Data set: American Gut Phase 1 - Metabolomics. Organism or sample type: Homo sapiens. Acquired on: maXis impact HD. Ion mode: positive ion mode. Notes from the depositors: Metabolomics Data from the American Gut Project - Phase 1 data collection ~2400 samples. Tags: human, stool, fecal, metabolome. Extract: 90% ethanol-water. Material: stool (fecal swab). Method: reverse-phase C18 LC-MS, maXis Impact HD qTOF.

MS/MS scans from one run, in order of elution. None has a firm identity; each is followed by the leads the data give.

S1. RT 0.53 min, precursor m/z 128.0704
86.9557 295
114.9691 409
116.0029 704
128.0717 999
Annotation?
Tentative composition C6H10NO2+.

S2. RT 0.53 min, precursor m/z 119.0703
101.0586 999 C5H9O2+ (loss of H2O)
114.9471 949
Best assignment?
Ion C5H11O3+, likely [M+H]+ of C5H10O3; structure open. This scan alone may not settle the call.
Candidates for C5H10O3 [M+H]+, with the chance of each: 3-hydroxyisovaleric acid, CC(C)(O)CC(=O)O (0.24) | none of these (0.76)

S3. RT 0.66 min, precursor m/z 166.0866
84.9594 114
85.0254 17
107.0498 14
116.0148 19
120.0807 999 C8H10N+ phenylalanine immonium
121.0833 68
124.0912 19
125.0584 17
131.0493 29
132.0531 17
142.9700 12
143.9979 13
147.9698 12
149.0614 26
149.0865 12
150.0616 23
153.0397 23
166.0862 509 C9H12NO2+ precursor
What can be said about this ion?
Likely Phenylalanine, NC(Cc1ccccc1)C(=O)O (C9H11NO2, [M+H]+). This scan alone may not settle the call.
Candidates for C9H11NO2 [M+H]+, with the chance of each: Phenylalanine, NC(Cc1ccccc1)C(=O)O (0.78) | none of these (0.22)

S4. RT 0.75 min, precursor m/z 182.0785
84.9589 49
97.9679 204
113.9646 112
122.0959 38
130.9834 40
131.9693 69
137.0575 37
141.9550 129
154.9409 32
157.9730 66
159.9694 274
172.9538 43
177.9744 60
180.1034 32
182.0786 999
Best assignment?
Reads as inorganic or metal-containing ion.

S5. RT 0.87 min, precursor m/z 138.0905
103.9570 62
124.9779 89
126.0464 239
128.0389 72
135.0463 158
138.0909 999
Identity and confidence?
Tentative composition C8H12NO+. This scan alone may not settle the call.

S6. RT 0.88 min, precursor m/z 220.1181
85.0623 69
90.0547 315 C3H8NO2+
98.0265 24
100.0748 19 C5H10NO+
103.0779 25
114.0921 21
116.0329 21
118.0514 22
119.0011 16
119.0435 20
120.9862 24
124.0743 71
130.0887 19
131.0697 14 C6H11O3+ from *C(=O)C(O)C(C)(C)CO
132.0694 24
142.0835 48
146.0780 23
160.9869 16
170.0003 36
172.9532 25
179.9362 18
184.0953 135
185.0852 16
190.9647 20
200.0289 21
201.9559 29
202.1064 220 C9H16NO4+ (loss of H2O)
220.1181 999 C9H18NO5+ precursor
Annotation?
Likely pantothenic acid, CC(C)(CO)C(O)C(=O)NCCC(=O)O (C9H17NO5, [M+H]+). Class: Organooxygen compounds. This scan alone may not settle the call.
Candidates for C9H17NO5 [M+H]+, with the chance of each: pantothenic acid, CC(C)(CO)C(O)C(=O)NCCC(=O)O (0.86) | none of these (0.14)

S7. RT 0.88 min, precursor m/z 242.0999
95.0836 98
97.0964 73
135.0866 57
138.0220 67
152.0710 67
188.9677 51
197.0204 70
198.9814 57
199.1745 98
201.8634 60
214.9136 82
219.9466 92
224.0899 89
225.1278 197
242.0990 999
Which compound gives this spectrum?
Ion formula C9H17NNaO5+; adduct and structure open. Another ion of the same compound would help confirm this.

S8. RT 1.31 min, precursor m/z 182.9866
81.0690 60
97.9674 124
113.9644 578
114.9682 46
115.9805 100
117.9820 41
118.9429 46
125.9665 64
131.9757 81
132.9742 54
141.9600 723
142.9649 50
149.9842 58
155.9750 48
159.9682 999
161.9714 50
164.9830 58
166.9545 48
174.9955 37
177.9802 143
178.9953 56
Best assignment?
Reads as inorganic or metal-containing ion.

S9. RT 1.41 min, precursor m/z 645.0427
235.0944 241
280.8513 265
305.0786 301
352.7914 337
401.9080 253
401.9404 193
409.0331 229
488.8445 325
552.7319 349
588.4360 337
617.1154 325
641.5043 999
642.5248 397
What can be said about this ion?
Reads as inorganic or metal-containing ion.

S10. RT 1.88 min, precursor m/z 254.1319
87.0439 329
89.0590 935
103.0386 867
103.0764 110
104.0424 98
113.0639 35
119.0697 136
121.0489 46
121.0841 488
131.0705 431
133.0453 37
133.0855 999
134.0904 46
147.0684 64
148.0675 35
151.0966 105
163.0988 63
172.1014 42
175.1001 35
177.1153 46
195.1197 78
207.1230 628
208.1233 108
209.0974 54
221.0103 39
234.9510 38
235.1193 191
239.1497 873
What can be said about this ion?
Probably not a sample metabolite as such: magnesium adduct ion, MgC8H21N3O3Na+.

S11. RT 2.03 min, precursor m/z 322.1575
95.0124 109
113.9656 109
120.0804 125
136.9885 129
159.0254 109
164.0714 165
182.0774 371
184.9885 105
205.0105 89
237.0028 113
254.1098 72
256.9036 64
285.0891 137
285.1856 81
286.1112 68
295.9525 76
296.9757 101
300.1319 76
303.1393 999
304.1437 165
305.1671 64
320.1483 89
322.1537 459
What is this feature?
Low-mass fragments fit 120.0804 C8H10N+, 95.0124 C5H3O2+.

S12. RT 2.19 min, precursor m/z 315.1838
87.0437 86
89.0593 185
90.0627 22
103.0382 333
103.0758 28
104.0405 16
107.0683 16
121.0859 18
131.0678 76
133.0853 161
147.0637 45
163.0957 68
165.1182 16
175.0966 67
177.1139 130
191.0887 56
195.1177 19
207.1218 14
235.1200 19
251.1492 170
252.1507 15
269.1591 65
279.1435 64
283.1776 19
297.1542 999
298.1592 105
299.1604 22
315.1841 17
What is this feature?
Probably not a sample metabolite as such: magnesium adduct ion, MgC15H31O3S+.

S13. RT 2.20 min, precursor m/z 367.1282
113.0685 47
157.0484 105 C7H9O4+
163.0282 147
165.0098 47
176.0345 44 C9H6NO3+
178.9981 54
189.0435 118
200.9983 72
206.0941 44
207.0574 100
208.0504 44
219.1078 60
233.0721 201
251.0778 174 C12H13NO5+•
253.9721 45
277.0909 223
277.1618 44
279.1023 44 C18H15O3+ (loss of C2H4N2O2)
295.1075 65 C17H15N2O3+ (loss of C3H4O2)
303.1206 47
303.1657 58
319.1042 49
321.1221 999 C19H17N2O3+ (loss of CH2O2)
322.1248 127
323.1231 51
332.1823 76
351.0774 76
357.2392 45
Annotation?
Tentative composition C20H19N2O5+. This scan alone may not settle the call.

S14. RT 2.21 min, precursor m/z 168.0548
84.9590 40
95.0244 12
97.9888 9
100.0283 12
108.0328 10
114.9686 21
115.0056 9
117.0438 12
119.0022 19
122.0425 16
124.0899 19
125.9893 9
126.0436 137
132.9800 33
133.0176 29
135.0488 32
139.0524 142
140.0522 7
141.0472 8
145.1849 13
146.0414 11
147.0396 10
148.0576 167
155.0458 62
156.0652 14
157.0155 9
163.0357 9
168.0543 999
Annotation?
Losses from the precursor: H2O + NH3 to 133.0176, C2H2O to 126.0436.

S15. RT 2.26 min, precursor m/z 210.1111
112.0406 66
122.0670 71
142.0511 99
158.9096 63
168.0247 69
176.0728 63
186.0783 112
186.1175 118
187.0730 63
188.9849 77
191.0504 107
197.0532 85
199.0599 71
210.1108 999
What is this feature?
Tentative composition C11H16NO3+. This scan alone may not settle the call.

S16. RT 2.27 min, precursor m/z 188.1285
97.9900 19
100.0751 999 C5H10NO+ (loss of C4H8O2)
101.0777 56
112.0542 33
114.9721 23
118.0298 22
118.0860 136 C5H12NO2+ (loss of C4H6O)
118.9437 21
125.9619 24
130.0511 47
139.0527 25
144.0479 24
145.9308 19
152.9192 30
153.0543 42
162.0564 44
163.9388 22
164.9715 22
165.1282 23
170.1186 45
181.9534 19
184.9551 25
186.0985 27
What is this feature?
Ion C9H18NO3+, likely [M+H]+ of C9H17NO3; structure open. This scan alone may not settle the call.

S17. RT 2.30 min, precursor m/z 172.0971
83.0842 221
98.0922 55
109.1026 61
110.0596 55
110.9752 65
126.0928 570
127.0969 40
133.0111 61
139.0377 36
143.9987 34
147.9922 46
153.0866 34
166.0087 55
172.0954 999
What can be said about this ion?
Ion formula C8H14NO3+; adduct and structure open. This scan alone may not settle the call.

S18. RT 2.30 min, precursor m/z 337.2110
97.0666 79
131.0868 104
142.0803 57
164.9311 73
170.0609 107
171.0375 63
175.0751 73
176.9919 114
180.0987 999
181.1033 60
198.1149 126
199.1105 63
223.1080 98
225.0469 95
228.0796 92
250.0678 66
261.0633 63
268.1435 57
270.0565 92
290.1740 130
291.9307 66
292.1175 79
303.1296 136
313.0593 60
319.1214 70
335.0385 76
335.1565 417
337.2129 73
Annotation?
Tentative composition C16H30N2NaO4+. This scan alone may not settle the call.

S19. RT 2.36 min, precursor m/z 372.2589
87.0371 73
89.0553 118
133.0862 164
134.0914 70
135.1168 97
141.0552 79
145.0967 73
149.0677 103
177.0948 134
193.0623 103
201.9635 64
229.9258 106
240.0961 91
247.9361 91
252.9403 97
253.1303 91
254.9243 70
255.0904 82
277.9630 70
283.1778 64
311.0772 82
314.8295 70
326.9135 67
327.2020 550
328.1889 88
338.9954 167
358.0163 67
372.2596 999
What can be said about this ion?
Losses from the precursor: C2H7N to 327.2020. Low-mass fragments fit 145.0967 C6H13N2O2+, 141.0552 C7H9O3+, 135.1168 C10H15+, 133.0862 C6H13O3+. Possible markers: 133.0862 (polyethylene glycol unit).
